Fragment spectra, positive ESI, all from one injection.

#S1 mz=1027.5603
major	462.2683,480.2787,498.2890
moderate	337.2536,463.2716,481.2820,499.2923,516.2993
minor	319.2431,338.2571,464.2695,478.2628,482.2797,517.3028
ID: Best ion formula, uncertain: C52H87N2O14S2+. Retention 267 s.
Assigned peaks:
m/z 337.2536 C24H33O+
m/z 462.2683 C26H40NO4S+
m/z 480.2787 C26H42NO5S+
m/z 498.2890 C26H44NO6S+
m/z 516.2993 C26H46NO7S+

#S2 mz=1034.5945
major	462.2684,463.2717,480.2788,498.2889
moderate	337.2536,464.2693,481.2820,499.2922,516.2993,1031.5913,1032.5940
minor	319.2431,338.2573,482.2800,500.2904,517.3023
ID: Ion C46H92N5O16S2+, likely [2M+NH4]+ of C23H44N2O8S; structure open. Another ion of the same compound would help confirm this. Retention 270 s.
Assigned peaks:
m/z 337.2536 C24H33O+

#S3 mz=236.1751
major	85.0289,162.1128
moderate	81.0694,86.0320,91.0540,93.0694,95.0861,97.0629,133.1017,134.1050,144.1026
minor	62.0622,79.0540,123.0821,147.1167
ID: By mass alone: 162.1128 C7H16NO3+, 133.1017 C10H13+, 95.0861 C7H11+, 93.0694 C7H9+, 91.0540 C7H7+, 81.0694 C6H9+. No formula scored well. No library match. Retention 277 s.

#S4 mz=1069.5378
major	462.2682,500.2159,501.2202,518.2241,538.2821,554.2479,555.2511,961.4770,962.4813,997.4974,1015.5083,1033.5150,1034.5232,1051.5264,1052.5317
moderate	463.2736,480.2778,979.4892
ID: Neutral losses: H2O to 1051.5264, 2 H2O to 1033.5150, 3 H2O to 1015.5083. No formula scored well. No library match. Retention 277 s.

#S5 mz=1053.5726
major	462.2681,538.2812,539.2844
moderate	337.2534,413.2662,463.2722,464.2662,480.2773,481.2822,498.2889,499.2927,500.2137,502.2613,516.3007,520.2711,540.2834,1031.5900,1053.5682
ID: The ion is C52H90N2NaO14S2+. Much of the strong signal is not assigned to this ion. Retention 277 s.

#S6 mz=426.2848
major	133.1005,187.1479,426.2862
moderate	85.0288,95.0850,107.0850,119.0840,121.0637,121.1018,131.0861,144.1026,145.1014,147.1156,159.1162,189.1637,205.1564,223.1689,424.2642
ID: Best ion formula, uncertain: C23H40NO6+. Retention 279 s.
Assigned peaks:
m/z 85.0288 C4H5O2+
m/z 95.0850 C7H11+
m/z 107.0850 C8H11+
m/z 121.1018 C9H13+
m/z 131.0861 C10H11+
m/z 133.1005 C10H13+
m/z 144.1026 C7H14NO2+
m/z 145.1014 C11H13+
m/z 159.1162 C12H15+
m/z 187.1479 C14H19+
m/z 189.1637 C14H21+
m/z 223.1689 C14H23O2+
m/z 426.2862 C23H40NO6+ precursor

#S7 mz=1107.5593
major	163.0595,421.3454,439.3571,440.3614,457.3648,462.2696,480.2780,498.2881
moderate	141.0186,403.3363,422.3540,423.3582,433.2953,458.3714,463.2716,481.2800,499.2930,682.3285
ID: The ion is C53H87O24+. Retention 279 s.

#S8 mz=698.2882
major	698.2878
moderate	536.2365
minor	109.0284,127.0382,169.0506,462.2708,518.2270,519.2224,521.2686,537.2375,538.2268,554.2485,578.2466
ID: Neutral losses: C6H10O5 to 536.2365. By mass alone: 169.0506 C9H5N4+, 109.0284 C6H5O2+. No formula scored well. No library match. Retention 281 s.

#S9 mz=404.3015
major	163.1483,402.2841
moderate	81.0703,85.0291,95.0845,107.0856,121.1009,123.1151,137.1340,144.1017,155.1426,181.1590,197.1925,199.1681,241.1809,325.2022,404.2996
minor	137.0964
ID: Best ion formula, uncertain: C21H42NO6+. Retention 281 s.

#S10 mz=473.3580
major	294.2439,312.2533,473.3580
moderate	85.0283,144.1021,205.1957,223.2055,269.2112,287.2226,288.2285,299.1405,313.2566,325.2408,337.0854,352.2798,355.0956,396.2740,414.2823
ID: Ion C25H49N2O6+, likely [M+H]+ of C25H48N2O6; structure open. Retention 286 s.
Possible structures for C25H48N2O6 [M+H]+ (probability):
C[N+](C)(C)CC(CC(=O)[O-])OC(=O)CCCCCCCCCCCCCCC(=O)NCCO (in silico), p=0.16
other, p=0.84
Assigned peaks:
m/z 85.0283 C4H5O2+
m/z 144.1021 C7H14NO2+
m/z 205.1957 C15H25+
m/z 223.2055 C15H27O+
m/z 269.2112 C16H29O3+
m/z 287.2226 C16H31O4+
m/z 312.2533 C18H34NO3+
m/z 325.2408 C22H31NO+•
m/z 396.2740 C22H38NO5+
m/z 473.3580 C25H49N2O6+ precursor

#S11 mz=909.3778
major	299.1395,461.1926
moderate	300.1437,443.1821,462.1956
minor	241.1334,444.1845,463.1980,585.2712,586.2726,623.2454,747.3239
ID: [M+H]+ of C45H56N4O16; a weak lead is C=CC1=C(C)C(=Cc2[nH]c(Cc3[nH]c(C=C4NC(=O)C(C)=C4C=C)c(C)c3CCC(=O)OC3OC(CO)C(O)C(O)C3O)c(CCC(=O)OC3OC(CO)C(O)C(O)C3O)c2C)NC1=O or something close to it. Retention 291 s.
Possible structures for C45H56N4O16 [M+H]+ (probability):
C=CC1=C(C)C(=Cc2[nH]c(Cc3[nH]c(C=C4NC(=O)C(C)=C4C=C)c(C)c3CCC(=O)OC3OC(CO)C(O)C(O)C3O)c(CCC(=O)OC3OC(CO)C(O)C(O)C3O)c2C)NC1=O, p=0.56
C=CC1=C(C)C(=Cc2[nH]c(Cc3c(CCC(=O)OC4OC(CO)C(O)C(O)C4O)c(C)c(C=C4NC(=O)C(C)=C4C=C)n3C3OC(CO)C(O)C(O)C3O)c(CCC(=O)O)c2C)NC1=O (in silico), p=0.03
other, p=0.41
Assigned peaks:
m/z 299.1395 C17H19N2O3+
m/z 443.1821 C23H27N2O7+
m/z 461.1926 C23H29N2O8+
m/z 585.2712 C33H37N4O6+

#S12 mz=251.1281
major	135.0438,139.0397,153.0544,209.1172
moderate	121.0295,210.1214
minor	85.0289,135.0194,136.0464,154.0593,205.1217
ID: Ion C14H19O4+, likely [M+H]+ of C14H18O4; structure open. Retention 294 s.
Assigned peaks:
m/z 135.0438 C8H7O2+
m/z 139.0397 C7H7O3+
m/z 153.0544 C8H9O3+
m/z 209.1172 C12H17O3+

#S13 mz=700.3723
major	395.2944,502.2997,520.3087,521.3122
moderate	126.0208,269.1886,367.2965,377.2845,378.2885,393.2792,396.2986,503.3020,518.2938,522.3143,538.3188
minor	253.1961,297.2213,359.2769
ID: Tentative formulas, best first: C42H49F3N3O3+ (score 0.83, explains 100%). The first would be C42H48F3N3O3 as [M+H]+. Assuming C42H49F3N3O3+: fragment formulas: 367.2965 C21H39N2O3+, 359.2769 C21H37F2O2+, 297.2213 C21H29O+. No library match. Retention 297 s.

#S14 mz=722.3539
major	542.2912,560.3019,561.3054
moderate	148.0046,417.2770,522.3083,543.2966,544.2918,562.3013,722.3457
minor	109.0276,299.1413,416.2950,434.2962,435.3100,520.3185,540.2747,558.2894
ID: Neutral losses: C6H10O5 to 560.3019, C6H12O6 to 542.2912. No formula scored well. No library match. Retention 297 s.

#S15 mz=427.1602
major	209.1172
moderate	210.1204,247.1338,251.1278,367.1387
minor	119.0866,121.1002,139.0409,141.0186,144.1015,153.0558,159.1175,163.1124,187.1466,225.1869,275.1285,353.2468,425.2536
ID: Best ion formula, uncertain: C20H27O10+. A better scan would help confirm this. Retention 298 s.
Assigned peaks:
m/z 141.0186 C6H5O4+
m/z 209.1172 C12H17O3+
m/z 247.1338 C15H19O3+
m/z 251.1278 C14H19O4+
m/z 275.1285 C16H19O4+
m/z 367.1387 C18H23O8+

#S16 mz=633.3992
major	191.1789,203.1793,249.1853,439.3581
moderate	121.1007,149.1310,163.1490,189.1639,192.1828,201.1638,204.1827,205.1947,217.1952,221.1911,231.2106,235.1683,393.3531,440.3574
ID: [M+H]+ of C36H56O9; probably Calenduloside E, CC1(C)CCC2(C(=O)O)CCC3(C)C(=CCC4C5(C)CCC(OC6OC(C(=O)O)C(O)C(O)C6O)C(C)(C)C5CCC43C)C2C1 or a near isomer. Retention 306 s.
Possible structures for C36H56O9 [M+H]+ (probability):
Calenduloside E, CC1(C)CCC2(C(=O)O)CCC3(C)C(=CCC4C5(C)CCC(OC6OC(C(=O)O)C(O)C(O)C6O)C(C)(C)C5CCC43C)C2C1, p=0.79
CC1CCC2(C(=O)O)CCC3(C)C(=CCC4C5(C)CCC(OC(=O)C(O)C(O)C(O)C(O)C=O)C(C)(C)C5CCC43C)C2C1C, p=0.04
other, p=0.17
Assigned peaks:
m/z 121.1007 C9H13+
m/z 163.1490 C12H19+
m/z 189.1639 C14H21+
m/z 191.1789 C14H23+
m/z 201.1638 C15H21+
m/z 203.1793 C15H23+
m/z 205.1947 C15H25+
m/z 217.1952 C16H25+
m/z 231.2106 C17H27+
m/z 249.1853 C16H25O2+
m/z 439.3581 C30H47O2+

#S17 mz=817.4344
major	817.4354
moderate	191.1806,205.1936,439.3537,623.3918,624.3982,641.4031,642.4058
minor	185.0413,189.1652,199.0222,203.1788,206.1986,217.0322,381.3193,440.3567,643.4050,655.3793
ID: [M+Na]+ of C42H66O14; probably Wedelin, CC1(C)CCC2(C(=O)OC3OC(CO)C(O)C(O)C3O)CCC3(C)C(=CCC4C5(C)CCC(OC6OC(C(=O)O)C(O)C(O)C6O)C(C)(C)C5CCC43C)C2C1 or a near isomer. Retention 306 s.
Possible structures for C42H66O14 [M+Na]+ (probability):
Wedelin, CC1(C)CCC2(C(=O)OC3OC(CO)C(O)C(O)C3O)CCC3(C)C(=CCC4C5(C)CCC(OC6OC(C(=O)O)C(O)C(O)C6O)C(C)(C)C5CCC43C)C2C1, p=0.21
CC1CCC2(C(=O)OC3OC(CO)C(O)C(O)C3O)CCC3(C)C(=CCC4C5(C)CCC(OC6OC(C(=O)O)C(O)C(O)C6O)C(C)(C)C5CCC43C)C2C1C, p=0.07
CC1(C(=O)OC2OC(CO)C(O)C(O)C2O)CCC2(C)CCC3(C)C(=CCC4C5(C)CCC(OC6OC(C(=O)O)C(O)C(O)C6O)C(C)(C)C5CCC43C)C2C1, p=0.03
other, p=0.69
Assigned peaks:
m/z 185.0413 C6H10NaO5+
m/z 199.0222 C6H8NaO6+
m/z 203.1788 C15H23+
m/z 217.0322 C6H10NaO7+
m/z 439.3537 C28H48NaO2+
m/z 623.3918 C36H56NaO7+
m/z 624.3982 C36H57NaO7+•
m/z 641.4031 C36H58NaO8+
m/z 817.4354 C42H66NaO14+ precursor

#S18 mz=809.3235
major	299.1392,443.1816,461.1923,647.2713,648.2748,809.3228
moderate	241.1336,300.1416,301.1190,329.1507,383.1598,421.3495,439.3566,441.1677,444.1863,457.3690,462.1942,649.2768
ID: Best ion formula, uncertain: C40H49N4O14+. Retention 310 s.
Assigned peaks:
m/z 241.1336 C15H17N2O+
m/z 299.1392 C17H19N2O3+
m/z 301.1190 C16H17N2O4+
m/z 329.1507 C18H21N2O4+
m/z 383.1598 C21H23N2O5+
m/z 441.1677 C11H29N4O14+
m/z 443.1816 C23H27N2O7+
m/z 461.1923 C23H29N2O8+
m/z 647.2713 C34H39N4O9+
m/z 809.3228 C40H49N4O14+ precursor

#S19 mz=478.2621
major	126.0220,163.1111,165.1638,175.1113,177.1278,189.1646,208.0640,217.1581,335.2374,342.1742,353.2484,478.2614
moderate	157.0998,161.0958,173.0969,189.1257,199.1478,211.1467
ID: Ion C26H40NO5S+, likely [M+H]+ of C26H39NO5S; structure open. Retention 313 s.
Possible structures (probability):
CC(CCC(=O)NCCS(=O)(=O)O)C1CCC2C3C=CC4=CC(=O)CCC4(C)C3CCC12C as [M+H]+ (in silico), p=0.17
CC(CCC(=O)NCCS(=O)(=O)O)C1CCC2C3C(O)CC4=CC(=O)CCC4(C)C3CCC12C as [M+H-H2O]+, p=0.06
other, p=0.77
Assigned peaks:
m/z 126.0220 C2H8NO3S+
m/z 161.0958 C11H13O+
m/z 163.1111 C11H15O+
m/z 165.1638 C12H21+
m/z 173.0969 C12H13O+
m/z 175.1113 C12H15O+
m/z 177.1278 C12H17O+
m/z 189.1646 C14H21+
m/z 199.1478 C15H19+
m/z 208.0640 C7H14NO4S+
m/z 217.1581 C15H21O+
m/z 335.2374 C24H31O+
m/z 342.1742 C17H28NO4S+
m/z 353.2484 C24H33O2+
m/z 478.2614 C26H40NO5S+ precursor

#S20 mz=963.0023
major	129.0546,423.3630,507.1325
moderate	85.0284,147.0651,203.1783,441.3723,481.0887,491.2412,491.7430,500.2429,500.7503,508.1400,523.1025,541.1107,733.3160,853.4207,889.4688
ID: By mass alone: 147.0651 C6H11O4+, 129.0546 C6H9O3+, 85.0284 C4H5O2+. No formula scored well. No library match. Retention 325 s.

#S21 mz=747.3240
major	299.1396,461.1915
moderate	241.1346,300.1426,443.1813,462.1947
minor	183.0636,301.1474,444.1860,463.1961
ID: [M+H]+ of C39H46N4O11; a weak lead is C=CC1=C(C)C(=Cc2[nH]c(Cc3[nH]c(C=C4NC(=O)C(C)=C4C=C)c(C)c3CCC(=O)OCC3OC(O)C(O)C(O)C3O)c(CCC(=O)O)c2C)NC1=O or something close to it. Retention 344 s.
Possible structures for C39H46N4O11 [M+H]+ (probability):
C=CC1=C(C)C(=Cc2[nH]c(Cc3[nH]c(C=C4NC(=O)C(C)=C4C=C)c(C)c3CCC(=O)OCC3OC(O)C(O)C(O)C3O)c(CCC(=O)O)c2C)NC1=O, p=0.08
C=CC1=C(C)C(=Cc2[nH]c(Cc3[nH]c(C=C4NC(=O)C(C)=C4C=C)c(C)c3CCC(=O)O)c(CCC(=O)OC3OC(CO)C(O)C(O)C3O)c2C)NC1=O, p=0.08
C=CC1=C(C)C(=Cc2[nH]c(Cc3[nH]c(C=C4NC(=O)C(C)=C4C=C)c(C)c3CCC(=O)O)c(CCC(=O)OC3C(O)OC(CO)C(O)C3O)c2C)NC1=O (in silico), p=0.03
other, p=0.81
Assigned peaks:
m/z 299.1396 C17H19N2O3+
m/z 443.1813 C23H27N2O7+
m/z 461.1915 C23H29N2O8+

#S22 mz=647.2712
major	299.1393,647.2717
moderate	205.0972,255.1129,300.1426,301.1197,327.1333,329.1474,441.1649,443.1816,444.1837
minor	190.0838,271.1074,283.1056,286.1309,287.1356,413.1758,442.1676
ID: No formula scored well. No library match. Retention 345 s.

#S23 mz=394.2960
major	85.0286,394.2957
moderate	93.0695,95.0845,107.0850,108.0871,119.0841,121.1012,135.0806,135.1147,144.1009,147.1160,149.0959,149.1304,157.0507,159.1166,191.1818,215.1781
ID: Best ion formula, uncertain: C23H40NO4+. Another ion of the same compound would help confirm this. Retention 357 s.
Assigned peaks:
m/z 85.0286 C4H5O2+
m/z 93.0695 C7H9+
m/z 107.0850 C8H11+
m/z 121.1012 C9H13+
m/z 135.0806 C9H11O+
m/z 147.1160 C11H15+
m/z 149.0959 C10H13O+
m/z 159.1166 C12H15+
m/z 394.2957 C23H40NO4+ precursor

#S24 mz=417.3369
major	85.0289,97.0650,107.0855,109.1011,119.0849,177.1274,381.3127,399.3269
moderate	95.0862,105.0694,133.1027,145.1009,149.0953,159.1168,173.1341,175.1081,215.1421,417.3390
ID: Ion C27H45O3+, likely [M+H]+ of C27H44O3; structure open. Likely class: Steroids and steroid derivatives. Retention 357 s.
Possible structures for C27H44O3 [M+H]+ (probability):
7alpha,26-dihydroxycholest-4-en-3-one, CC(CO)CCCC(C)C1CCC2C3C(O)CC4=CC(=O)CCC4(C)C3CCC12C, p=0.25
7alpha,25-dihydroxy-4-cholesten-3-one, CC(CCCC(C)(C)O)C1CCC2C3C(O)CC4=CC(=O)CCC4(C)C3CCC12C, p=0.05
CC12CCC(=O)C=C1CC(CCCCCCCO)C1C2CCC2(C)C1CCC2(C)O, p=0.04
7alpha,24-dihydroxycholest-4-en-3-one, CC(C)C(O)CCC(C)C1CCC2C3C(O)CC4=CC(=O)CCC4(C)C3CCC12C, p=0.03
other, p=0.63
Assigned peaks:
m/z 85.0289 C4H5O2+
m/z 95.0862 C7H11+
m/z 97.0650 C6H9O+
m/z 105.0694 C8H9+
m/z 107.0855 C8H11+
m/z 109.1011 C8H13+
m/z 119.0849 C9H11+
m/z 145.1009 C11H13+
m/z 149.0953 C10H13O+
m/z 159.1168 C12H15+
m/z 177.1274 C12H17O+
m/z 399.3269 C27H43O2+
m/z 417.3390 C27H45O3+ precursor

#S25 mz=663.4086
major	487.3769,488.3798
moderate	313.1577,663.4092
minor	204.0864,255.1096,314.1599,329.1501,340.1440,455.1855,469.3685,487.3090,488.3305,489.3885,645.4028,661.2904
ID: Ion C35H60NaO10+, likely [M+Na]+ of C35H60O10; structure open. Retention 373 s.
Assigned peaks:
m/z 313.1577 C23H21O+
m/z 469.3685 C31H49O3+
m/z 487.3769 C29H52NaO4+
m/z 663.4092 C35H60NaO10+ precursor

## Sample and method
Sample origin: Acinonyx jubatus
MS platform: maXis
Run details: material: feces; method: C18 positive ESI maXis; health: healthy; treatment: original diet (Special Beef)
Study: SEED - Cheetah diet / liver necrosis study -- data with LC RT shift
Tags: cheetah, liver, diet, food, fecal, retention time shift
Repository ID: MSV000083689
